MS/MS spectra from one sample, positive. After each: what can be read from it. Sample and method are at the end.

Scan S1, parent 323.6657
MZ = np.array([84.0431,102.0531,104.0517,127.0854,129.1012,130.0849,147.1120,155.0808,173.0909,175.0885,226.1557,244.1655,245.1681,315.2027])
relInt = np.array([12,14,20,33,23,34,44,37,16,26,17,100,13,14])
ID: Small ions: 102.0531 C4H8NO2+. No confident formula. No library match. Observed at 0.5 min.

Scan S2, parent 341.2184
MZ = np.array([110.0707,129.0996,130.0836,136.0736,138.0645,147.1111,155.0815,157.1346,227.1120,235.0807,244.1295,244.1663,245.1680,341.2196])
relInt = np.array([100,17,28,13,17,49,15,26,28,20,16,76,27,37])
assignment = ["C5H8N3+","","","","C6H8N3O+","C6H15N2O2+","C7H11N2O2+","","C9H15N4O3+","","C10H18N3O4+","","","C16H29N4O4+ (precursor)"]
ID: Likely prolylprolyllysine, NCCCCC(NC(=O)C1CCCN1C(=O)C1CCCN1)C(=O)O or a close isomer (C16H28N4O4, [M+H]+). (p = 0.80). Observed at 0.4 min.
Structure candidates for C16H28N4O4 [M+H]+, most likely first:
prolylprolyllysine, NCCCCC(NC(=O)C1CCCN1C(=O)C1CCCN1)C(=O)O: 0.43
other: 0.57

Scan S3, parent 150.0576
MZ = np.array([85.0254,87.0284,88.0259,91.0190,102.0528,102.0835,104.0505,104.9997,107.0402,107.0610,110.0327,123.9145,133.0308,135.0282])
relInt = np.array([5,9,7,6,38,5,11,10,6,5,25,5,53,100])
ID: Ion formula C5H12NO2S+; adduct and structure open. A better scan would help confirm this. Some main peaks are unassigned, so the spectrum may be mixed. Observed at 0.3 min.

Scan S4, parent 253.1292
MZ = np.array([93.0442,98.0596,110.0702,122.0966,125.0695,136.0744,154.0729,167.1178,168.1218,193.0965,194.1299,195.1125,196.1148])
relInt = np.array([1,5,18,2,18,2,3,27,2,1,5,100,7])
assignment = ["","C5H8NO+","C5H8N3+","","C6H9N2O+","","","C9H15N2O+","","","","C10H15N2O2+",""]
ID: Best ion formula, uncertain: C11H17N4O3+. This ion alone may not settle the call. (p = 0.51). Observed at 0.5 min.

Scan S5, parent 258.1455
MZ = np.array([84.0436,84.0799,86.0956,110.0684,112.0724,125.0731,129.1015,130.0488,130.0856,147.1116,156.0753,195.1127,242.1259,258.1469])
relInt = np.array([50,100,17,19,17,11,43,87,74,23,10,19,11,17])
assignment = ["C4H6NO+","C5H10N+","C5H12N+","","","","C6H13N2O+","C5H8NO3+","C6H12NO2+","C6H15N2O2+","C6H10N3O2+","C10H15N2O2+","",""]
ID: Best ion formula, uncertain: C11H20N3O4+. Class: Carboxylic acids and derivatives. (p = 0.58). Observed at 0.3 min.
Structure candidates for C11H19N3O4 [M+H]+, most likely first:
PyroGlu-Lys, NCCCCC(NC(=O)C1CCC(=O)N1)C(=O)O: 0.18
other: 0.82

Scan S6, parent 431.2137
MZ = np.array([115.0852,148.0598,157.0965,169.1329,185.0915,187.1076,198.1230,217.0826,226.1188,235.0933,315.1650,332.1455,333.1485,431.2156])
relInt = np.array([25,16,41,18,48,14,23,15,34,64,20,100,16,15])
assignment = ["C5H11N2O+","C5H10NO4+","C7H13N2O2+","C9H17N2O+","C8H13N2O3+","C8H15N2O3+","C9H16N3O2+","","","","C13H23N4O5+","C13H22N3O7+","","C18H31N4O8+ (precursor)"]
ID: Ion C18H31N4O8+, likely [M+H]+ of C18H30N4O8; structure open. (p = 0.85). Observed at 0.5 min.
Structure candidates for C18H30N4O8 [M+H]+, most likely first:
CC(C)C(N)C(=O)N1CCCC1C(=O)NC(CO)C(=O)NC(CCC(=O)O)C(=O)O (in silico): 0.13
other: 0.87

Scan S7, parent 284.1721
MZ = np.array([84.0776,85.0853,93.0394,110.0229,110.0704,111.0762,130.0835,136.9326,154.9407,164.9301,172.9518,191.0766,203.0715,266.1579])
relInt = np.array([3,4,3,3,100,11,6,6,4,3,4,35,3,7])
assignment = ["","","","","C5H8N3+","","","","","","","","","C12H20N5O2+"]
ID: Ion C12H22N5O3+, likely [M+H]+ of C12H21N5O3; structure open. Class: Carboxylic acids and derivatives. A better scan would help confirm this. (p = 0.92). Observed at 0.2 min.
Structure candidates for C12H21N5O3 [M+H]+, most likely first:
Histidinyl-Lysine, NCCCCC(NC(=O)C(N)Cc1c[nH]cn1)C(=O)O: 0.13
lysylhistidine, NCCCCC(N)C(=O)NC(Cc1cnc[nH]1)C(=O)O: 0.05
other: 0.82

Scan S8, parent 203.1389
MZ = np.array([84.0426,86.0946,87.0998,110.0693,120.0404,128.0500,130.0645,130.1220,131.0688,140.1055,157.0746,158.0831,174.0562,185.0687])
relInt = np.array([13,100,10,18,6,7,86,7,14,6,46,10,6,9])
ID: Best ion formula, uncertain: C9H19N2O3+. A better scan would help confirm this. Observed at 0.4 min.

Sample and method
Organism or sample type: Staphylococcus aureus
Mass spectrometer: impact
Study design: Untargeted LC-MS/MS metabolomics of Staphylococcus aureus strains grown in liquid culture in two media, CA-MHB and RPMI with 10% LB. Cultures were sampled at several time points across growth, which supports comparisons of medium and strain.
This injection: medium: CA-MHB; method: positive polarity, MS2; strain: D712; time: 5.25 h
Study: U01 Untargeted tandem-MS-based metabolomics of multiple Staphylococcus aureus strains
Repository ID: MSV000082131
